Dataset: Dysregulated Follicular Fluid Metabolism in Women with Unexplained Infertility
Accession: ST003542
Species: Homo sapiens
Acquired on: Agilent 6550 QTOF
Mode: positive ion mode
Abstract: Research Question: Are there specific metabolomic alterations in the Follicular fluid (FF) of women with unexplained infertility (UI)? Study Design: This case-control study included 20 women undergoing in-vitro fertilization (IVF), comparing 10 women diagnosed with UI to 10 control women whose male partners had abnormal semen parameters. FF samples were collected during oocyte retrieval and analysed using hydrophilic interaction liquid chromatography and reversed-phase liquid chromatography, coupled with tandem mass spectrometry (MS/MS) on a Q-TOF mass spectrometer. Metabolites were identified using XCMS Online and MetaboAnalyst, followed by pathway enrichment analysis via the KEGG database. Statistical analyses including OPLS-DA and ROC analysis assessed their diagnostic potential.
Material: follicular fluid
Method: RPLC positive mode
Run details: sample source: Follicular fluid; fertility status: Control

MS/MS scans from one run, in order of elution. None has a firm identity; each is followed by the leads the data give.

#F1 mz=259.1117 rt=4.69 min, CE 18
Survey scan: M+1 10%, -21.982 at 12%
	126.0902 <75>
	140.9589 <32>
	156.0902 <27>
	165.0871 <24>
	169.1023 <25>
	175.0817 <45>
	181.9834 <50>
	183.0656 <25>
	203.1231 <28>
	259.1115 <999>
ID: No confident formula. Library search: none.

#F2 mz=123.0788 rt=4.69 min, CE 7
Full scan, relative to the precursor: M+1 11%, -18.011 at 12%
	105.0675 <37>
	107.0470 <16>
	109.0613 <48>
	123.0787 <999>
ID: The ion is C8H11O+. This scan alone may not settle the call.

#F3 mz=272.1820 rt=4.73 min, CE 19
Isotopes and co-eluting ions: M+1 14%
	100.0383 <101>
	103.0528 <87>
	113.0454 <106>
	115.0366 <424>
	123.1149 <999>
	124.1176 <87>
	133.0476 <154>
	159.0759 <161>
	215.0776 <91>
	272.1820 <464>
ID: Tentative composition C14H26NO4+. This scan alone may not settle the call.
Fragment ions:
- m/z 272.1820 precursor
- m/z 133.0476 C5H9O4+
- m/z 123.1149 C9H15+
- m/z 103.0528 C8H7+
- m/z 100.0383 C4H6NO2+

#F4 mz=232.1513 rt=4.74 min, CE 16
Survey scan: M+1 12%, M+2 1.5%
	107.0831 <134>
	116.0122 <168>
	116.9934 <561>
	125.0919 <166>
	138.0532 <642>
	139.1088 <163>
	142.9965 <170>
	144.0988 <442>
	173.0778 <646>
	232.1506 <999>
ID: Mass differences fit C3H9N to 173.0778. No confident formula. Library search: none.

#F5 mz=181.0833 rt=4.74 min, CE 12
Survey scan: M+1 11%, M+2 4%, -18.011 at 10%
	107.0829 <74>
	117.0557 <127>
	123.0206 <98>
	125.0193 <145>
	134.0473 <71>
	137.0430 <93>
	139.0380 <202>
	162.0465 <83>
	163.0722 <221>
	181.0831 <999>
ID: Mass differences fit H2O to 163.0722, C2H2O3 to 107.0829. Fragments with one fitting formula: 139.0380 C7H7O3+. No confident formula. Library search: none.

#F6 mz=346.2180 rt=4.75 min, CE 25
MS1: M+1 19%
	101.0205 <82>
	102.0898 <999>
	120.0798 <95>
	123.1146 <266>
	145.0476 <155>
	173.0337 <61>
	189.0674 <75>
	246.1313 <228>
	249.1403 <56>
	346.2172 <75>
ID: Ion C17H32NO6+, likely [M+H]+ of C17H31NO6; structure open. This scan alone may not settle the call.
Fragment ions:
- m/z 346.2172 precursor
- m/z 246.1313 C11H20NO5+
- m/z 145.0476 C6H9O4+
- m/z 120.0798 C8H10N+
- m/z 102.0898 C5H12NO+
Candidates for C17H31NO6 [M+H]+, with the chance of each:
- CC1(C)CC(O)CC(C)(C)N1CCOCCOC(=O)CCC(=O)O (in silico): 11%
- other: 89%

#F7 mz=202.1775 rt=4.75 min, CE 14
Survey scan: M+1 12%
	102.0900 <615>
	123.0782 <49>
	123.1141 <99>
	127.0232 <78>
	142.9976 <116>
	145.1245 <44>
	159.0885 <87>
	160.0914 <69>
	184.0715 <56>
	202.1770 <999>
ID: [M+H]+ of C11H23NO2; best candidate, uncertain: 4-Hydroxy-1-(2-hydroxyethyl)-2,2,6,6-tetramethylpiperidine, CC1(C)CC(O)CC(C)(C)N1CCO. This scan alone may not settle the call.
Fragment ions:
- m/z 202.1770 precursor
- m/z 102.0900 C5H12NO+
Candidates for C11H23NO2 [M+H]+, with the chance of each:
- 4-Hydroxy-1-(2-hydroxyethyl)-2,2,6,6-tetramethylpiperidine, CC1(C)CC(O)CC(C)(C)N1CCO: 66%
- 1-(2-hydroxyethyl)-2,2,5,6-tetramethylpiperidin-4-ol, CC1C(O)CC(C)(C)N(CCO)C1C: 3%
- other: 31%

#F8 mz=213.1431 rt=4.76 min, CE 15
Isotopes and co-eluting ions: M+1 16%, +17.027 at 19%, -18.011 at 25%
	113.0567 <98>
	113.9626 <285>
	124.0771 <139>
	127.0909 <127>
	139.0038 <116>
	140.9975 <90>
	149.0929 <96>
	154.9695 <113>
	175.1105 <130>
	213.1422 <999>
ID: No confident formula. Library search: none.

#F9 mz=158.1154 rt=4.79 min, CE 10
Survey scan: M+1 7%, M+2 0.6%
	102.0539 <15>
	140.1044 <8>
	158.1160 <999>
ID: Tentative composition C8H16NO2+.
Fragment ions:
- m/z 158.1160 precursor
- m/z 102.0539 C4H8NO2+ (loss of C4H8)

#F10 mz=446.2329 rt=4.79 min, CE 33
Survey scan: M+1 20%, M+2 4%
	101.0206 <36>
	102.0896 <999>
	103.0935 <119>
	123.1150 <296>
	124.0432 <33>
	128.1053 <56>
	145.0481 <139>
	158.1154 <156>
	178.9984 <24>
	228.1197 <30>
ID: Tentative composition C21H36NO9+.
Fragment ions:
- m/z 158.1154 C8H16NO2+
- m/z 145.0481 C6H9O4+
- m/z 128.1053 C7H14NO+
- m/z 123.1150 C9H15+
- m/z 102.0896 C5H12NO+
Candidates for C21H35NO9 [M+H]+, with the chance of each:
- CC1(C)CC(OC(=O)CCC(=O)OCCOC(=O)CCC(=O)O)CC(C)(C)N1CCO (in silico): 21%
- other: 79%

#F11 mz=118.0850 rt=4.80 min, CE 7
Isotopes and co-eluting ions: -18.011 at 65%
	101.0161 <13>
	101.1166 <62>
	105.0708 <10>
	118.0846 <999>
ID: Tentative composition C5H12NO2+.

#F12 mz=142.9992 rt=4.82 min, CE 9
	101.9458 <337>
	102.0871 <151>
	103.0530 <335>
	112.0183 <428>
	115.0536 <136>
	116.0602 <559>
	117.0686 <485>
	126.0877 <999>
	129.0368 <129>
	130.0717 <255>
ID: No confident formula. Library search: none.

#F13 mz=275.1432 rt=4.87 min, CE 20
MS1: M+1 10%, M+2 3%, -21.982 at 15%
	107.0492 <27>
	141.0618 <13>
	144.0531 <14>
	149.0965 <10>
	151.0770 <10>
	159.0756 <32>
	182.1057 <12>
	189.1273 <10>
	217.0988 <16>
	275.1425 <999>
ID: No confident formula. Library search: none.

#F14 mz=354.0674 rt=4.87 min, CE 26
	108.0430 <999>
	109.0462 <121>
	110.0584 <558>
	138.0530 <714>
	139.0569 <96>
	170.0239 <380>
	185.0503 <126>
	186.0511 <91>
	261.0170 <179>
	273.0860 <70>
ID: Likely 4'-O-Demethyl pantoprazole sulfide, COc1c(CSc2nc3ccc(OC(F)F)cc3[nH]2)[nH]ccc1=O (C15H13F2N3O3S, [M+H]+).
Fragment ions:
- m/z 261.0170 C14H7F2OS+ (loss of CH7N3O2)
- m/z 170.0239 C7H5FNO3+
- m/z 138.0530 C7H8NO2+ (*Cc1[nH]ccc(=O)c1OC)
- m/z 110.0584 C6H8NO+
- m/z 108.0430 C6H6NO+
Candidates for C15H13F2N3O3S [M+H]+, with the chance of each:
- 4'-O-Demethyl pantoprazole sulfide, COc1c(CSc2nc3ccc(OC(F)F)cc3[nH]2)[nH]ccc1=O: 85%
- other: 15%

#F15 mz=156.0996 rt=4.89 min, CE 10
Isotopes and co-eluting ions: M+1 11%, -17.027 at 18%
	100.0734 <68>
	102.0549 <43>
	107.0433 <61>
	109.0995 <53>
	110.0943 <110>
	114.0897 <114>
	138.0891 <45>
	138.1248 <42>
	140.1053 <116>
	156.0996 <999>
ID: Mass differences fit H2O to 138.0891, C2H2O to 114.0897, CH2O2 to 110.0943. Fragments with one fitting formula: 109.0995 C8H13+. No confident formula. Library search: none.

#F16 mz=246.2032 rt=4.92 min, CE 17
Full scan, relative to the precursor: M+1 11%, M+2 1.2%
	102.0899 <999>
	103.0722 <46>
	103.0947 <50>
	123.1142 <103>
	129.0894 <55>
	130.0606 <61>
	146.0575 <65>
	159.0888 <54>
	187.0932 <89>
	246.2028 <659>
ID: Ion C13H28NO3+, likely [M+H]+ of C13H27NO3; structure open. This scan alone may not settle the call.
Fragment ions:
- m/z 246.2028 precursor
- m/z 129.0894 C7H13O2+
- m/z 102.0899 C5H12NO+
Candidates, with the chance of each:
- CC1(C)CC(O)CC(C)(C)N1CCOCCO as [M+H]+ (in silico): 14%
- CC1(C)CC(O)CC(C)(C)N1C(C)(O)CCO as [M+H]+: 4%
- CC(C)(O)CON1C(C)(C)CC(O)CC1(C)C as [M+H]+: 4%
- CC1(C)CC(O)CC(C)(C)[N+]1(CCO)CCO as [M]+: 3%
- other: 75%

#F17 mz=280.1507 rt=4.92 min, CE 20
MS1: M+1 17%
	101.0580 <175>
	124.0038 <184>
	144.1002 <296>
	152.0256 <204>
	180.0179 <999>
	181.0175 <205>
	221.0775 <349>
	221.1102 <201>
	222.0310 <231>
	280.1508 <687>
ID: Tentative composition C15H22NO4+. This scan alone may not settle the call. Some main peaks are unassigned, so the spectrum may be mixed.

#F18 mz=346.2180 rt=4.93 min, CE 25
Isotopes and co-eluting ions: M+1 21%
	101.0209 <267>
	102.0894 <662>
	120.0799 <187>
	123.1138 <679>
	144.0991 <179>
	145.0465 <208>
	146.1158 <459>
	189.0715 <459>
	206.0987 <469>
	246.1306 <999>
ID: Tentative composition C17H32NO6+. This scan alone may not settle the call.

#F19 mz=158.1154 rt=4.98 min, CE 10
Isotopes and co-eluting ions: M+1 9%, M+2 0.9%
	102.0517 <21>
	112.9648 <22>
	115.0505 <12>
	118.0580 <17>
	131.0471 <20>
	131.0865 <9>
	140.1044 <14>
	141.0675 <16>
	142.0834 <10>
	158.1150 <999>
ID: The ion is C8H16NO2+. This scan alone may not settle the call.

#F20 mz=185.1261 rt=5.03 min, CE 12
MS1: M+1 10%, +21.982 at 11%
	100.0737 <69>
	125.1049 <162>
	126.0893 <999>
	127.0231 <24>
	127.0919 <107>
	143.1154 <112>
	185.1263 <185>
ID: The ion is C9H17N2O2+. This scan alone may not settle the call. Some main peaks are unassigned, so the spectrum may be mixed.

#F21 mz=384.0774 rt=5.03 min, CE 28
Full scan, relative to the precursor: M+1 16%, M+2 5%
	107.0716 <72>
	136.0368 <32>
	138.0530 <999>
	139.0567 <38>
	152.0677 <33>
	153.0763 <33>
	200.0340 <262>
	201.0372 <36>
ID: [M+H]+ of C16H15F2N3O4S; best candidate, uncertain: Pantoprazole, COc1ccnc(CS(=O)c2nc3cc(OC(F)F)ccc3[nH]2)c1OC.
Fragment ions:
- m/z 200.0340 C8H7FNO4+
- m/z 138.0530 C7H8NO2+
Candidates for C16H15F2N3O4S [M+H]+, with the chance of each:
- Pantoprazole, COc1ccnc(CS(=O)c2nc3cc(OC(F)F)ccc3[nH]2)c1OC: 55%
- other: 45%

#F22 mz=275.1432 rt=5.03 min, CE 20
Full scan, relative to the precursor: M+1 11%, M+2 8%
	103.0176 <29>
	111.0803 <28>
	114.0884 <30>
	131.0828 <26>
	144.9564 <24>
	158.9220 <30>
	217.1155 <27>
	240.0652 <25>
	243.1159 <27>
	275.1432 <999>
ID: Mass differences fit CH4O to 243.1159. Fragments with one fitting formula: 111.0803 C7H11O+. No confident formula. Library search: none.

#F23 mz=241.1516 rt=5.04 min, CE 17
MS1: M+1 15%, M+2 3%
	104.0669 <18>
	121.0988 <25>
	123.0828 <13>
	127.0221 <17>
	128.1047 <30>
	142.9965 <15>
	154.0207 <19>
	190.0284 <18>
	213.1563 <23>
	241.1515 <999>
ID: The ion is C12H21N2O3+. This scan alone may not settle the call.

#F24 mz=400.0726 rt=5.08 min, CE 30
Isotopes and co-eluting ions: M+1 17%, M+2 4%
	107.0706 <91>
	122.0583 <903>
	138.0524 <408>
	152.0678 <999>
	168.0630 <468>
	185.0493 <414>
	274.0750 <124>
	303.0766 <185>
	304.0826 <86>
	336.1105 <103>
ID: The ion is C16H16F2N3O5S+.

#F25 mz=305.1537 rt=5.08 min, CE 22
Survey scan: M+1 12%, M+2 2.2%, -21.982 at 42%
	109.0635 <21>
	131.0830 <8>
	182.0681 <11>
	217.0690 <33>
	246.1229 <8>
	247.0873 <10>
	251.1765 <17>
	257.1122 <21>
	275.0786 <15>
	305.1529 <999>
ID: Tentative composition C12H26NaO7+. This ion alone may not settle the call.

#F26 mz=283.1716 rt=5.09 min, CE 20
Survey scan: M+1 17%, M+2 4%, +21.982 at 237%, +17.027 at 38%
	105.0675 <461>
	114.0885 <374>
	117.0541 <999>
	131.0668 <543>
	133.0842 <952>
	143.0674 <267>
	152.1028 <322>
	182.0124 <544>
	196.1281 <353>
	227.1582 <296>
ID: No confident formula. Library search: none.

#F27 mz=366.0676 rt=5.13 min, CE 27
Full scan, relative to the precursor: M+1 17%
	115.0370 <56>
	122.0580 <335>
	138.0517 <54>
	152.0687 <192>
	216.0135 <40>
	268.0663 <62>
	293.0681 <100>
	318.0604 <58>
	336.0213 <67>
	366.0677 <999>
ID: The ion is C16H14F2N3O3S+.

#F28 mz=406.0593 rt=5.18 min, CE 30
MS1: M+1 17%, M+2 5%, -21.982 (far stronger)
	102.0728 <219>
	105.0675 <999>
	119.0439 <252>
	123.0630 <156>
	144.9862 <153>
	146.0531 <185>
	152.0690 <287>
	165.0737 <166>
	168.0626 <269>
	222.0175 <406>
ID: Likely Pantoprazole, COc1ccnc(CS(=O)c2nc3cc(OC(F)F)ccc3[nH]2)c1OC (C16H15F2N3O4S, [M+Na]+). This ion alone may not settle the call.
Fragment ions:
- m/z 168.0626 C6H11NNaO3+
- m/z 152.0690 C8H10NO2+ (*Cc1nccc(OC)c1OC)
- m/z 119.0439 C3H7N2O3+

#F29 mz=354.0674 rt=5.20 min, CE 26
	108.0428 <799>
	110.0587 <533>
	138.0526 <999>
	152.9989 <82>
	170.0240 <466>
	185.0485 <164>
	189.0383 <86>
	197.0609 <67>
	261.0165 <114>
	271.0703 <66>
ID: The ion is C15H14F2N3O3S+.
Fragment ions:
- m/z 271.0703 C12H13F2N2OS+ (loss of C3HNO2)
- m/z 261.0165 C14H7F2OS+ (loss of CH7N3O2)
- m/z 197.0609 C10H13O2S+
- m/z 185.0485 C11H6FN2+
- m/z 170.0240 C7H5FNO3+
- m/z 152.9989 C7H5O2S+
- m/z 110.0587 C6H8NO+
- m/z 108.0428 C6H6NO+

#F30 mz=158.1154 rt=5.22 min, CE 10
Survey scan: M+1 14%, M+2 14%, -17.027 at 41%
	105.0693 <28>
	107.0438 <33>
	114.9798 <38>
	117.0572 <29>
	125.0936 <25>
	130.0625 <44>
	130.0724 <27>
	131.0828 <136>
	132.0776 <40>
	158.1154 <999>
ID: Tentative composition C8H16NO2+. This scan alone may not settle the call.
